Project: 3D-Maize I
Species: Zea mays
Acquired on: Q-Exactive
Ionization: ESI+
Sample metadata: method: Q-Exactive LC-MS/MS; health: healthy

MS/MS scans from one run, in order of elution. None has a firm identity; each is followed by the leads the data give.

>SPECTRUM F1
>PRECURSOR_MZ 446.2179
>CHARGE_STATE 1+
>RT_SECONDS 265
149.060 (90) <C9H9O2+>
147.065 (329) <C6H11O4+>
135.081 (184) <C9H11O+>
134.068 (63)
133.065 (878) <C9H9O+>
129.055 (141) <C6H9O3+>
120.089 (108)
119.086 (999) <C9H11+>
111.044 (98) <C6H7O2+>
107.086 (76) <C8H11+>
105.070 (39)
85.029 (67) <C4H5O2+>
83.050 (63) <C5H7O+>
81.034 (49) <C5H5O+>
Ion formula probably C24H32NO7+. Another ion of the same compound would help confirm this.

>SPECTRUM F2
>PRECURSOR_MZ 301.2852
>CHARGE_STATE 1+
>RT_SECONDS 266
301.285 (108) <C17H37N2O2+ precursor>
241.235 (196)
240.232 (999) <C15H30NO+ loss of C2H7NO>
240.210 (55)
240.198 (33)
95.086 (24)
Likely lauramidopropyl dimethylamine oxide, CCCCCCCCCCCC(=O)NCCC[N+](C)(C)[O-] or a close isomer (C17H36N2O2, [M+H]+).
Candidates for C17H36N2O2 [M+H]+, with the chance of each: 0.76 lauramidopropyl dimethylamine oxide, CCCCCCCCCCCC(=O)NCCC[N+](C)(C)[O-]; 0.24 none of these

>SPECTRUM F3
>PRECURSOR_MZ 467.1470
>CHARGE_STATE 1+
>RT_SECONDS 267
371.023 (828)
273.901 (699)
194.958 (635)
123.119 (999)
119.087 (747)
Ion formula probably C24H28KO7+. Another ion of the same compound would help confirm this.

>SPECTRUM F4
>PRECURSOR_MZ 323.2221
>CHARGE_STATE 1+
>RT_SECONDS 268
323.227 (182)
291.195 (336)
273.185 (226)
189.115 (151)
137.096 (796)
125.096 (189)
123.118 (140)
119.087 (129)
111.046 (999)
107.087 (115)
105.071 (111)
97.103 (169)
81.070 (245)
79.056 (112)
The ion is C19H31O4+. Another ion of the same compound would help confirm this.

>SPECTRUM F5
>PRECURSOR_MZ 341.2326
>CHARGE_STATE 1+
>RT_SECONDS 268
292.199 (262)
291.195 (999) <C18H27O3+ loss of CH6O2>
273.185 (382) <C18H25O2+ loss of CH8O3>
189.112 (621) <C9H17O4+>
163.112 (149) <C11H15O+>
137.096 (362) <C9H13O+>
125.096 (709) <C8H13O+>
123.081 (554) <C8H11O+>
119.087 (164)
111.044 (258) <C6H7O2+>
107.086 (244) <C8H11+>
97.102 (577) <C7H13+>
83.086 (227) <C6H11+>
81.070 (416) <C6H9+>
A weak lead: FA 18:3;O3 methyl ester, C19H32O5, [M+H]+.

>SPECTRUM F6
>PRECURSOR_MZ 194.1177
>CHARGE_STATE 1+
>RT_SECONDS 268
194.118 (999) <C11H16NO2+ precursor>
178.050 (32)
136.049 (55)
135.119 (23)
135.044 (533) <C8H7O2+ loss of C3H9N>
121.103 (25)
113.964 (45)
109.960 (35)
107.087 (28)
107.051 (36)
95.087 (24)
93.071 (26)
89.061 (23)
81.071 (28)
The ion is C11H16NO2+. This scan alone may not settle the call.

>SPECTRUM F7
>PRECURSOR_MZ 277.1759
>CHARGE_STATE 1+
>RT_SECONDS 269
173.100 (112)
172.097 (999) <C8H14NO3+>
172.076 (37)
158.084 (68)
149.023 (53) <C8H5O3+>
105.071 (21)
88.049 (26)
87.045 (546) <C4H7O2+>
81.071 (23)
Ion formula probably C12H25N2O5+.

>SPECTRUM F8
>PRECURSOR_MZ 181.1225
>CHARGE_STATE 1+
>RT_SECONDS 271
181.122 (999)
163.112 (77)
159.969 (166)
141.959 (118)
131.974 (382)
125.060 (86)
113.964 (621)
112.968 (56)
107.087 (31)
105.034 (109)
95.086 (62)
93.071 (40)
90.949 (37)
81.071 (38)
The ion is C11H17O2+. This scan alone may not settle the call. Some main peaks are unassigned, so the spectrum may be mixed.

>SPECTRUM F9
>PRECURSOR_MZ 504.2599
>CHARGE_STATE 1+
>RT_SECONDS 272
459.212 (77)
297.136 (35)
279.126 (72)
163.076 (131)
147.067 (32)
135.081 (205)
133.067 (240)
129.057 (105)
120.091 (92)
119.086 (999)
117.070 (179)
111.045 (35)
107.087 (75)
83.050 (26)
Low-mass fragments fit 119.086 C9H11+, 117.070 C9H9+. No formula scored well. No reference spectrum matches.

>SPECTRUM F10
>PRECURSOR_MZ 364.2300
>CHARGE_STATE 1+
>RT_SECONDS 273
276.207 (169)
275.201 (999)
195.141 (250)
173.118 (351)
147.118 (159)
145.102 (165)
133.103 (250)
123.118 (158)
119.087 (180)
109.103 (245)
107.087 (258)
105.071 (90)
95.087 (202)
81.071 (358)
No formula scored well. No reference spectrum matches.

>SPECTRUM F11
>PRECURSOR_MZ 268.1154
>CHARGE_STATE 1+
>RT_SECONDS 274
268.116 (242) <C11H19NNaO5+ precursor>
187.116 (124)
186.112 (999) <C9H16NO3+ loss of C2H3NaO2>
172.097 (609) <C8H14NO3+ loss of C3H5NaO2>
123.118 (129) <C9H15+>
121.103 (179)
109.103 (155)
107.087 (209)
101.060 (564) <C5H9O2+>
97.066 (75) <C6H9O+>
95.086 (257) <C7H11+>
93.071 (136)
87.045 (419) <C4H7O2+>
81.071 (267)
Ion formula probably C11H19NNaO5+. Another ion of the same compound would help confirm this.

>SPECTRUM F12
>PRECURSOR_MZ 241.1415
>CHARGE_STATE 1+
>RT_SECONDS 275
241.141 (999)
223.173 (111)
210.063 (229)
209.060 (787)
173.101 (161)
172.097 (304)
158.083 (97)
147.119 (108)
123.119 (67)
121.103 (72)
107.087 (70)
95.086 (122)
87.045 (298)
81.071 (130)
No formula scored well. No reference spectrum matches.

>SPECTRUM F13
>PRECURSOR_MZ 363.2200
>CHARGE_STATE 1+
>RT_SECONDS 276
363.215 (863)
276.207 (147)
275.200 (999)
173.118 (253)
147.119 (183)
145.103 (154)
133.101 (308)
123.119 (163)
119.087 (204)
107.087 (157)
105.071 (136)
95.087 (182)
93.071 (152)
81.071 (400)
Low-mass fragments fit 173.118 C9H17O3+, 133.101 C10H13+, 81.071 C6H9+. No formula scored well. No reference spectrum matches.

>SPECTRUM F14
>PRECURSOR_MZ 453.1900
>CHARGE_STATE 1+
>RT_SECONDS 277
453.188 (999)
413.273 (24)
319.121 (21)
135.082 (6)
Ion formula probably C24H30NaO7+. This scan alone may not settle the call.

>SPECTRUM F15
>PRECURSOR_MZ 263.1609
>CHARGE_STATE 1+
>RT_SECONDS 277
247.173 (41)
218.106 (37)
172.099 (157) <C11H12N2+•>
159.086 (84)
158.081 (999) <C7H12NO3+>
135.082 (30)
133.065 (296) <C9H9O+>
123.082 (36)
109.066 (65)
107.087 (40)
105.071 (33)
87.046 (130)
86.061 (35)
83.087 (82)
Ion formula probably C11H23N2O5+. This scan alone may not settle the call.

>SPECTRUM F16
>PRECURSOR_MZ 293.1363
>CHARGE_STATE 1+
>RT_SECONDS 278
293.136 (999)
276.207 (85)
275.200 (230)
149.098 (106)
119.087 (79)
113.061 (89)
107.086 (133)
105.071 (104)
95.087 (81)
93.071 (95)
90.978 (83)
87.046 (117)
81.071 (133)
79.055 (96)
The ion is C14H22NaO5+. Another ion of the same compound would help confirm this.

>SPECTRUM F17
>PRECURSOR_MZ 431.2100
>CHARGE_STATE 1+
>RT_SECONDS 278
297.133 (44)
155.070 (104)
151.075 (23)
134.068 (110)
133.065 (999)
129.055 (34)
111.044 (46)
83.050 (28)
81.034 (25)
Formula candidates: C21H35O7S+ (91% of fragment height). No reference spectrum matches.

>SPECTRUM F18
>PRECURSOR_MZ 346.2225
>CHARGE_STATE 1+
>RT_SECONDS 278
301.101 (62)
287.119 (76)
283.087 (189)
269.111 (213)
202.109 (109)
145.052 (170)
123.118 (283)
119.087 (61)
114.065 (76)
113.060 (999) <C6H9O2+>
95.087 (54)
87.045 (68)
81.071 (258)
81.067 (53)
Ion formula probably C17H32NO6+. This scan alone may not settle the call.

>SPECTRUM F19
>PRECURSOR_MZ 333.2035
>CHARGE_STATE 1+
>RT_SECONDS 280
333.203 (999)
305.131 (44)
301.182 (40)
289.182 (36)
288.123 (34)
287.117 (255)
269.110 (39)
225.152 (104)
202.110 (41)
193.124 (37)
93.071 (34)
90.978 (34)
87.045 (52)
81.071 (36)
Ion formula probably C18H30NaO4+. This scan alone may not settle the call.

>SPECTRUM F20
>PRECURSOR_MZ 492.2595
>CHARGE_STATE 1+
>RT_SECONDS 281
444.210 (382)
443.206 (999) <C25H31O7+ loss of CH7NO>
149.060 (371) <C9H9O2+>
135.080 (777) <C9H11O+>
133.101 (315) <C10H13+>
133.065 (627) <C9H9O+>
129.055 (490) <C6H9O3+>
119.086 (454) <C9H11+>
111.044 (275) <C6H7O2+>
105.072 (125)
99.045 (90) <C5H7O2+>
93.071 (100) <C7H9+>
85.029 (94) <C4H5O2+>
83.050 (225) <C5H7O+>
Likely formula C26H34O8 ([M+NH4]+, ion C26H38NO8+).

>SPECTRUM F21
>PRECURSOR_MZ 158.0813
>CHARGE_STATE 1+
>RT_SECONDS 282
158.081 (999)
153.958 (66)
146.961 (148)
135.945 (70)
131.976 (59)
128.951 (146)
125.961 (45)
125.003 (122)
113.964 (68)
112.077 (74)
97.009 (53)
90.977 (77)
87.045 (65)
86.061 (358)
The ion is C7H12NO3+. Another ion of the same compound would help confirm this.

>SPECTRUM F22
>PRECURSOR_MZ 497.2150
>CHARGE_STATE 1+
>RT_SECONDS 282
497.215 (999) <C26H34NaO8+ precursor>
468.212 (5)
467.203 (20) <C25H32NaO7+ loss of CH2O>
466.192 (26)
465.189 (74) <C25H30NaO7+ loss of CH4O>
455.161 (20)
454.159 (73) <C23H27NaO8+•>
423.172 (35)
422.170 (130) <C23H27NaO6+•>
Likely formula C26H34O8 ([M+Na]+, ion C26H34NaO8+).

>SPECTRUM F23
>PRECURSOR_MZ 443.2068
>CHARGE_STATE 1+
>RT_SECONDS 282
163.078 (63)
149.060 (210) <C9H9O2+>
136.084 (137)
135.081 (999) <C9H11O+>
133.101 (125) <C10H13+>
133.065 (348) <C9H9O+>
129.055 (271) <C6H9O3+>
119.086 (149) <C9H11+>
111.046 (150)
107.086 (63) <C8H11+>
105.070 (158) <C8H9+>
99.045 (71) <C5H7O2+>
83.050 (170) <C5H7O+>
81.035 (63)
Ion formula probably C25H31O7+.

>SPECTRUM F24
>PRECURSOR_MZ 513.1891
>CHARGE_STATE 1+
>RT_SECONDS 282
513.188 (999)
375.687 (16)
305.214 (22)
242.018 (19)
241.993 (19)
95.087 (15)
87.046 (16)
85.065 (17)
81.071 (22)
The ion is C26H34KO8+. Another ion of the same compound would help confirm this.

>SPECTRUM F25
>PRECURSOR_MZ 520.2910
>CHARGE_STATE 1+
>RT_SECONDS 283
444.209 (353)
443.206 (999) <C25H31O7+ loss of C3H11NO>
149.098 (66)
149.060 (308) <C9H9O2+>
135.080 (448) <C9H11O+>
133.101 (304) <C10H13+>
133.065 (452) <C9H9O+>
129.055 (473) <C6H9O3+>
119.086 (477) <C9H11+>
111.044 (246) <C6H7O2+>
99.045 (78) <C5H7O2+>
85.029 (61) <C4H5O2+>
83.050 (192) <C5H7O+>
81.034 (96) <C5H5O+>
Likely formula C28H38O8 ([M+NH4]+, ion C28H42NO8+).

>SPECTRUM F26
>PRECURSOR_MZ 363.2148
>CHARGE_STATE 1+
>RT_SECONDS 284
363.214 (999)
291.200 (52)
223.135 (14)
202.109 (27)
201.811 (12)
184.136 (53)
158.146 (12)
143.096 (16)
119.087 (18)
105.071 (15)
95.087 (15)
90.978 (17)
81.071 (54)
The ion is C19H32NaO5+. Another ion of the same compound would help confirm this.

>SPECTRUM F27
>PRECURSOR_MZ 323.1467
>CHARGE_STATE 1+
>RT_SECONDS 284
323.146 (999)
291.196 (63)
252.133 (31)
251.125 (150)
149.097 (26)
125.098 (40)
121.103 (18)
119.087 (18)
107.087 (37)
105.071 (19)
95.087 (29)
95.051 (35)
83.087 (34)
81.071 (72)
Ion formula probably C15H24NaO6+.

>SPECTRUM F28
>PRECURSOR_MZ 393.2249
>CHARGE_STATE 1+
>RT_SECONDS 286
393.224 (999) <C20H34NaO6+ precursor>
349.236 (39) <C19H34NaO4+ loss of CO2>
348.222 (203)
347.219 (823) <C19H32NaO4+ loss of CH2O2>
347.181 (31)
329.214 (34)
235.133 (23)
167.035 (20)
151.030 (35)
150.029 (145)
149.023 (257) <C8H5O3+>
81.071 (19)
Likely formula C20H34O6 ([M+Na]+, ion C20H34NaO6+).

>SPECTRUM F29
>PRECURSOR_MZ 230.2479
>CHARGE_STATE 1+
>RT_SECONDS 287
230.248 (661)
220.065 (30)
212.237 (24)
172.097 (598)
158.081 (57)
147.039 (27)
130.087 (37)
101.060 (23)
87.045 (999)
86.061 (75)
Ion formula probably C14H32NO+. This spectrum alone may not be enough to confirm it. Some main peaks are unassigned, so the spectrum may be mixed.
